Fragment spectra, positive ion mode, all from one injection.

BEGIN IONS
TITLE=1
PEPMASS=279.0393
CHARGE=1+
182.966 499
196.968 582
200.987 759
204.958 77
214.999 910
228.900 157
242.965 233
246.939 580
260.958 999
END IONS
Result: Reads as inorganic or metal-containing ion. (p = 0.65). tR 135 s.

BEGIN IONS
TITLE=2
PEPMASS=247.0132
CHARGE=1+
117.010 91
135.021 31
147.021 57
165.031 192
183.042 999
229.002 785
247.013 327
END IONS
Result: C5H13O7P2+; most likely C5H12O7P2 as [M+H]+. No structure assigned. tR 135 s.

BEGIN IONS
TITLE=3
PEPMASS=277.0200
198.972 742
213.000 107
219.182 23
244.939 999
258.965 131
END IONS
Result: Reads as inorganic or metal-containing ion. (p = 0.65). tR 136 s.

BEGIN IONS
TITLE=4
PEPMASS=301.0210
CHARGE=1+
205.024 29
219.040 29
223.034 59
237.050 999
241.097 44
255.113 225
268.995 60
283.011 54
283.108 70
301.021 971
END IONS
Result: Tentative formulas, best first: C11H10ClN2O6+, score 0.15. tR 136 s.

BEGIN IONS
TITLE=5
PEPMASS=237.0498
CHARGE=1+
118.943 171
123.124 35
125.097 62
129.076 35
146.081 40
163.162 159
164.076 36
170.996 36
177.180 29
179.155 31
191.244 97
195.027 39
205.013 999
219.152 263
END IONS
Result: Tentative formulas, best first: C10H9N2O5+, score 0.09. tR 161 s.

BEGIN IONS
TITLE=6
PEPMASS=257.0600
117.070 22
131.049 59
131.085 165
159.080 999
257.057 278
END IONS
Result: Tentative formulas, best first: C12H15Cl2N2+, score 0.87; C13H14NaO2S+, score 0.09. The first would be C12H14Cl2N2 as [M+H]+. tR 180 s.

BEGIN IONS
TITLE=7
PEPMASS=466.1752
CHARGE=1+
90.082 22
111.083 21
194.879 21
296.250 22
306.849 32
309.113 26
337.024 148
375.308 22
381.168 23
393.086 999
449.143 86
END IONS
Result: Tentative formulas, best first: C28H24N3O4+, score 0.20. tR 185 s.

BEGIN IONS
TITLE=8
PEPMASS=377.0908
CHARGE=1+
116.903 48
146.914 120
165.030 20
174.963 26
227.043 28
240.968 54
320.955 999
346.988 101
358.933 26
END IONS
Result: Likely calcium adduct ion: CaC17H21O7+. A better scan would help confirm this. (p = 0.77). tR 259 s.

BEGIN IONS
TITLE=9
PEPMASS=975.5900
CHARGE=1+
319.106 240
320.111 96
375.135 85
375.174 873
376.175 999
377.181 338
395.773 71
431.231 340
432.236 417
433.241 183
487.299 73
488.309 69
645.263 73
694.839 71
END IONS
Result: Ion formula probably C58H87O8P2+. The selected precursor is its M+2 isotope peak. tR 358 s.

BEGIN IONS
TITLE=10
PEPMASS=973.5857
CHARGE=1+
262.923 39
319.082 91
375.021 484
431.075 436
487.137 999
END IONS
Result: Ion formula probably C58H87O8P2+. A better scan would help confirm this. (p = 0.82). tR 364 s.
Chance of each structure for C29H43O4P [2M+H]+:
- CC(C)(C)c1cc2c(c(C(C)(C)C)c1)OP(=O)(O)Oc1c(cc(C(C)(C)C)cc1C(C)(C)C)C2 (30%)
- something else (70%)

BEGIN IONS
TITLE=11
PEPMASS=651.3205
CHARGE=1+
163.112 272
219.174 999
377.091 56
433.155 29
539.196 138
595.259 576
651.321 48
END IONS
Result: Tentative formulas, best first: C30H51O15+, score 0.87. The first would be C30H50O15 as [M+H]+. If C30H51O15+: assigned ions: 595.259 C26H43O15+, 539.196 C22H35O15+, 377.091 C11H21O14+, 219.174 C15H23O+, 163.112 C11H15O+. Precursor loses C4H8 to 595.259. tR 433 s.

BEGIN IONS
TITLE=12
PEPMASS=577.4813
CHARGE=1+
95.085 164 C7H11+
97.101 117 C7H13+
105.070 127 C8H9+
121.101 231 C9H13+
123.117 303 C9H15+
139.112 172 C9H15O+
147.117 999 C11H15+
165.127 719 C11H17O+
263.237 126 C18H31O+
279.232 144 C18H31O2+
523.450 118 C36H59O2+ (loss of 3 H2O)
541.461 405 C36H61O3+ (loss of 2 H2O)
559.472 610 C36H63O4+ (loss of H2O)
577.483 886 C36H65O5+ (precursor)
END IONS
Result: Ion formula probably C36H65O5+. A better scan would help confirm this. (p = 0.74). tR 442 s.

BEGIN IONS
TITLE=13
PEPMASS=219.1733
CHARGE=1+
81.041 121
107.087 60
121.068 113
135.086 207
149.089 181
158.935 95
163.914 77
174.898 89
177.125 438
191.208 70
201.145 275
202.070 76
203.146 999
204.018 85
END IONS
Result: Ion formula probably C15H23O+. A better scan would help confirm this. Much of the strong signal is not assigned to this ion. tR 492 s.

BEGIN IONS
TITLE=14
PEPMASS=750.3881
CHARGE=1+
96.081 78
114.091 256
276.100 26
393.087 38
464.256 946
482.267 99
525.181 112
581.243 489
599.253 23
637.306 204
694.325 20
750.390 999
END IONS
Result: Low-mass fragments fit 114.091 C6H12NO+, 96.081 C6H10N+. tR 541 s.

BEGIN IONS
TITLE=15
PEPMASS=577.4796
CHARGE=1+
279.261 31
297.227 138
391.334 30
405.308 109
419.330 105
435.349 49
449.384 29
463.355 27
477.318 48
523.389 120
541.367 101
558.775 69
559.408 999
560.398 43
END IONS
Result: Ion formula probably C36H65O5+. A better scan would help confirm this. Much of the strong signal is not assigned to this ion. tR 600 s.

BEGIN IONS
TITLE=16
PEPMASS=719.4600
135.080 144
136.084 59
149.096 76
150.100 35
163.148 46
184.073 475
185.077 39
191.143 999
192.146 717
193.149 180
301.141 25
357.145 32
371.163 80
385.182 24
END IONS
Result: Low-mass fragments fit 149.096 C10H13O+, 135.080 C9H11O+. tR 629 s.

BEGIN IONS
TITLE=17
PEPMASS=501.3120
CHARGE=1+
333.125 94 C18H22O4P+
389.188 999 C22H30O4P+
445.250 405 C26H38O4P+ (loss of C4H8)
501.317 88 C30H46O4P+ (precursor)
END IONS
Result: C30H46O4P+; most likely C30H45O4P as [M+H]+. No structure assigned. (p = 0.78). tR 683 s.
Chance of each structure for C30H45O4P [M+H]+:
- CC1c2cc(C(C)(C)C)cc(C(C)(C)C)c2OP(=O)(O)Oc2c1cc(C(C)(C)C)cc2C(C)(C)C (22%)
- Cc1c(C(C)(C)C)cc(C(C)(C)C)c2c1-c1c(C)c(C(C)(C)C)cc(C(C)(C)C)c1OP(=O)(O)O2 (6%)
- CC(C)(C)c1cc2c(c(C(C)(C)C)c1)OP(=O)(O)Oc1c(cc(C(C)(C)C)cc1C(C)(C)C)CC2 (4%)
- something else (68%)

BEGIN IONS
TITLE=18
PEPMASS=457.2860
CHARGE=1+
289.099 60 C16H18O3P+
345.161 691 C20H26O3P+
401.224 999 C24H34O3P+ (loss of C4H8)
457.286 324 C28H42O3P+ (precursor)
END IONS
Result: C28H42O3P+; most likely C28H41O3P as [M+H]+. No structure assigned. (p = 0.71). tR 744 s.
Chance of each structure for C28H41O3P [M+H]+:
- CC(C)(C)c1cc(C(C)(C)C)c2op(O)oc3c(C(C)(C)C)cc(C(C)(C)C)cc3c2c1 (27%)
- something else (73%)

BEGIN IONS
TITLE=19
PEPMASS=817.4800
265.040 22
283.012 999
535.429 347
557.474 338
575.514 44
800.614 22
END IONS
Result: Ion formula probably C40H75NaO13P+. A better scan would help confirm this. tR 822 s.

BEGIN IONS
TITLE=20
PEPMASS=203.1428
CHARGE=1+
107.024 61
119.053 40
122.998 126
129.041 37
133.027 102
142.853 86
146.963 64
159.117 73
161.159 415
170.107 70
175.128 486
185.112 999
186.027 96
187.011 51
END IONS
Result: Ion formula probably C14H19O+. Possibly formed in the source. Much of the strong signal is not assigned to this ion. tR 849 s.

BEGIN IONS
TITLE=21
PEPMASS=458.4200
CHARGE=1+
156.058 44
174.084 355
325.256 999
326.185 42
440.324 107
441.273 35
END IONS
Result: Ion formula C27H56NO4+; adduct and structure open. A better scan would help confirm this. Much of the strong signal is not assigned to this ion. tR 899 s.

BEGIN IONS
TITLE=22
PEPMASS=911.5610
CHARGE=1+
282.902 517
627.186 21
629.422 268 C32H62NaO10+
651.412 999 C36H59O10+
669.438 52
911.550 44
END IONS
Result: C47H85NaO13P+; most likely C47H85O13P as [M+Na]+. No structure assigned. A better scan would help confirm this. (p = 0.75). tR 1068 s.

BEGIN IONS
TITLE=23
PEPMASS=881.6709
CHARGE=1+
96.081 40 C6H10N+
104.107 91 C5H14NO+
125.000 26
166.063 125
184.073 999
185.077 57
220.074 61
279.147 924
END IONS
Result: Ion formula probably C48H95N2NaO8P+. Another ion of the same compound would help confirm this. (p = 0.55). tR 1452 s.

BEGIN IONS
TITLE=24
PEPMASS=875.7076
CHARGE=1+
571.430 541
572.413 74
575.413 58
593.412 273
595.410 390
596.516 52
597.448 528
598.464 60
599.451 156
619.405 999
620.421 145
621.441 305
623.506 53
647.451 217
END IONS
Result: Ion formula probably C55H96NaO6+. A better scan would help confirm this. tR 1621 s.

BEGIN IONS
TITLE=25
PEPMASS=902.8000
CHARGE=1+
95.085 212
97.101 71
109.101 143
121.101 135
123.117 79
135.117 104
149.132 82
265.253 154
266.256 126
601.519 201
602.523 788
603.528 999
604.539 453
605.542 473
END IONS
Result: Low-mass fragments fit 149.132 C11H17+, 135.117 C10H15+, 123.117 C9H15+, 121.101 C9H13+, 109.101 C8H13+, 97.101 C7H13+, 95.085 C7H11+. tR 1657 s.

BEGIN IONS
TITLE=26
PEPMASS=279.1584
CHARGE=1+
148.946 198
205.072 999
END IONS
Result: Ion formula probably C16H23O4+. Much of the strong signal is not assigned to this ion. tR 1753 s.

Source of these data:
Sample origin: Homo sapiens
Mass spectrometer: LTQ Velos ETD
This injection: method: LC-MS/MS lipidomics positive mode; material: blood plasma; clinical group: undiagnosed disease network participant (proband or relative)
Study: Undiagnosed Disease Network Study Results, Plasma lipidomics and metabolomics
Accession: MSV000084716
